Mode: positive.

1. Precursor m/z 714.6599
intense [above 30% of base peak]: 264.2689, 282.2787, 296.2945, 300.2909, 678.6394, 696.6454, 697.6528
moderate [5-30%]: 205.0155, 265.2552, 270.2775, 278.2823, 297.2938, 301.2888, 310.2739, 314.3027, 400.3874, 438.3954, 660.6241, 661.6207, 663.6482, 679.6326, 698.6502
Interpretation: The ion is C43H88NO6+. This scan alone may not settle the call. Elutes at 654 s.

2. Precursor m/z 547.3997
intense [above 30% of base peak]: 193.0123 [C9H5O5+], 305.1378 [C17H21O5+]
moderate [5-30%]: 194.0236, 306.1367, 307.1459, 310.3008, 323.1490 [C17H23O6+], 324.1410, 459.2701, 517.4774, 544.5344, 545.3929, 545.5386
faint [below 5%]: 440.3835, 545.4958
Interpretation: Likely formula C33H54O6 ([M+H]+, ion C33H55O6+). (p = 0.96). Elutes at 649 s.
Candidates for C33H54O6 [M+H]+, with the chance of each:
Tris(2-ethylhexyl)trimellitate, CCCCC(CC)COC(=O)c1ccc(C(=O)OCC(CC)CCCC)c(C(=O)OCC(CC)CCCC)c1 27%
trioctyl benzene-1,2,4-tricarboxylate, CCCCCCCCOC(=O)c1ccc(C(=O)OCCCCCCCC)c(C(=O)OCCCCCCCC)c1 19%
tris(6-methylheptyl) benzene-1,2,4-tricarboxylate, CC(C)CCCCCOC(=O)c1ccc(C(=O)OCCCCCC(C)C)c(C(=O)OCCCCCC(C)C)c1 5%
trioctan-2-yl benzene-1,2,4-tricarboxylate, CCCCCCC(C)OC(=O)c1ccc(C(=O)OC(C)CCCCCC)c(C(=O)OC(C)CCCCCC)c1 4%
something else 45%

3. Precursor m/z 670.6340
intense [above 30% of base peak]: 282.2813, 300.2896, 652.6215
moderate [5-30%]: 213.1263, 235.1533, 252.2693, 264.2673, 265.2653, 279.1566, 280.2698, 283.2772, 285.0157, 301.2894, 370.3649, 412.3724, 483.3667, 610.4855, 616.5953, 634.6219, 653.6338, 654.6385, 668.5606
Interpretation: The ion is C41H84NO5+. This scan alone may not settle the call. Elutes at 641 s.

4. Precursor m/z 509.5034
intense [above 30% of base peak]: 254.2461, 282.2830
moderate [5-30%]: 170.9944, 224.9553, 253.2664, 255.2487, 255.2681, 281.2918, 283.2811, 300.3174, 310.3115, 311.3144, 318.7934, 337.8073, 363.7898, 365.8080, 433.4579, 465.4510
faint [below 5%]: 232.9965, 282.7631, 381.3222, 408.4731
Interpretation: Tentative composition C32H65N2O2+. This scan alone may not settle the call. Much of the strong signal is not assigned to this ion. Elutes at 637 s.

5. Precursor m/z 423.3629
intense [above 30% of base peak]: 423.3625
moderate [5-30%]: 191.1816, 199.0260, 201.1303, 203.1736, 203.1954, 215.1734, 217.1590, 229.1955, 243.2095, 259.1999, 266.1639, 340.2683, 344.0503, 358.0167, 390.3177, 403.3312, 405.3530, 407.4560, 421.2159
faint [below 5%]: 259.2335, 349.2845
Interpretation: Mass differences fit H2O to 405.3530. No confident formula. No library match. Elutes at 639 s.

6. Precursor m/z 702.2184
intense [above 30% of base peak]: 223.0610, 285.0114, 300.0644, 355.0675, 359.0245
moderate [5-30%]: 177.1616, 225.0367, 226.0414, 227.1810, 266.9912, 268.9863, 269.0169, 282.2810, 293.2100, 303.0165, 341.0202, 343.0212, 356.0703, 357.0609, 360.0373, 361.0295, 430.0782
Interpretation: Reads as siloxane background ion. This scan alone may not settle the call. (p = 0.92). Elutes at 656 s.

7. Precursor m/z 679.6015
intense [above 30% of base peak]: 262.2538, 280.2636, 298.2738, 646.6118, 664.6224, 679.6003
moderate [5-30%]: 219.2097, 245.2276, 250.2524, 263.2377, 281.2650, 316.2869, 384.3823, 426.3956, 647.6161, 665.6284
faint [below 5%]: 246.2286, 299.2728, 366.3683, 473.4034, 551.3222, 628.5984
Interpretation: Tentative composition C46H79O3+. This scan alone may not settle the call. Much of the strong signal is not assigned to this ion. Elutes at 635 s.

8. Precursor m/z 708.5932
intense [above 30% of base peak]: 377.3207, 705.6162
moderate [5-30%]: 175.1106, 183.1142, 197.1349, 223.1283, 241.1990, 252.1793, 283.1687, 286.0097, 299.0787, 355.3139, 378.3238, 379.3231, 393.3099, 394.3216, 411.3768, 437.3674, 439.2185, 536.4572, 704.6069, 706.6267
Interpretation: Tentative composition C46H78NO4+. This scan alone may not settle the call. Much of the strong signal is not assigned to this ion. Elutes at 630 s.

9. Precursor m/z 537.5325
intense [above 30% of base peak]: 282.2800 [C18H36NO+], 283.2832
moderate [5-30%]: 281.2939 [C18H37N2+], 299.3037
faint [below 5%]: 225.0397, 231.1305, 300.3142, 301.3017
Interpretation: Tentatively N-[2-(hexadecanoylamino)ethyl]hexadecanamide, CCCCCCCCCCCCCCCC(=O)NCCNC(=O)CCCCCCCCCCCCCCC or a related isomer (C34H68N2O2, [M+H]+). This scan alone may not settle the call. (p = 0.69). Elutes at 679 s.
Candidates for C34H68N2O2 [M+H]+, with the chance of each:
N-[2-(hexadecanoylamino)ethyl]hexadecanamide, CCCCCCCCCCCCCCCC(=O)NCCNC(=O)CCCCCCCCCCCCCCC 69%
something else 31%

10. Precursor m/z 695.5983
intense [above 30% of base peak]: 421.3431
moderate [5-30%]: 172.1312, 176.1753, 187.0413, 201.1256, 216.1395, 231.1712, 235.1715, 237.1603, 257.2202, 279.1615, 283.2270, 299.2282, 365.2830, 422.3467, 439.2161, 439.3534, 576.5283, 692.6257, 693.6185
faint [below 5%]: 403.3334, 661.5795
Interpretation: Tentative composition C46H79O4+. This scan alone may not settle the call. Elutes at 646 s.

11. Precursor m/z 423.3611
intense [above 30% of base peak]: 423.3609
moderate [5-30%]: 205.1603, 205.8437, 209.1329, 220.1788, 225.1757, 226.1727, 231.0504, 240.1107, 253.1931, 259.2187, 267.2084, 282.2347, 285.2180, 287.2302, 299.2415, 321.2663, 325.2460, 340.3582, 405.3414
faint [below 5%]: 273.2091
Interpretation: Tentative composition C30H47O+. Another ion of the same compound would help confirm this. Elutes at 638 s.

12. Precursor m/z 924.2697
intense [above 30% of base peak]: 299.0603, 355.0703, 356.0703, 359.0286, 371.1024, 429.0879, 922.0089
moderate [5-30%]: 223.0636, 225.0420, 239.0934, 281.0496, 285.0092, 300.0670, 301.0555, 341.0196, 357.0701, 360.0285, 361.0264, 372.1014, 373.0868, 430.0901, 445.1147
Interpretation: Reads as siloxane background ion. (p = 0.95). Elutes at 663 s.

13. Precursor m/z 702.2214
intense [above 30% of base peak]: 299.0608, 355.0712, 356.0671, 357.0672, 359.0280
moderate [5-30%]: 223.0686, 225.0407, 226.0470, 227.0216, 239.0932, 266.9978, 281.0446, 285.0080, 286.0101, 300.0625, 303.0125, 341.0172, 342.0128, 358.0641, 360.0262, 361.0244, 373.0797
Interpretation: Reads as siloxane background ion. (p = 0.95). Elutes at 647 s.

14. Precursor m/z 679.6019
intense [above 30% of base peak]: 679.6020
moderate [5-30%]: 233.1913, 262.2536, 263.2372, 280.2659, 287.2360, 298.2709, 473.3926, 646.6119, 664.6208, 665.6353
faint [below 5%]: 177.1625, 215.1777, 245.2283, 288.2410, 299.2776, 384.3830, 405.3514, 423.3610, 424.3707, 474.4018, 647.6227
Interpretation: Tentative composition C46H79O3+. This scan alone may not settle the call. Elutes at 637 s.

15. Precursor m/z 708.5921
intense [above 30% of base peak]: 377.3215 [C28H41+], 378.3265
moderate [5-30%]: 175.1126, 197.1342, 213.1256, 213.1601, 231.2030, 251.1872 [C15H25NO2+•], 256.2376, 263.1800 [C20H23+], 263.2233, 293.2319, 359.2525, 366.3175, 379.3369 [C28H43+], 393.3230 [C24H43NO3+•], 591.5336 [C38H71O4+], 611.4984, 612.4515, 649.5437, 705.6307, 706.6200
Interpretation: Tentative composition C46H78NO4+. This scan alone may not settle the call. (p = 0.77). Elutes at 629 s.

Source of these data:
Instrument: maXis
Run type: blank
Method: C18 reversed phase, ESI, maXis Q-TOF
Project: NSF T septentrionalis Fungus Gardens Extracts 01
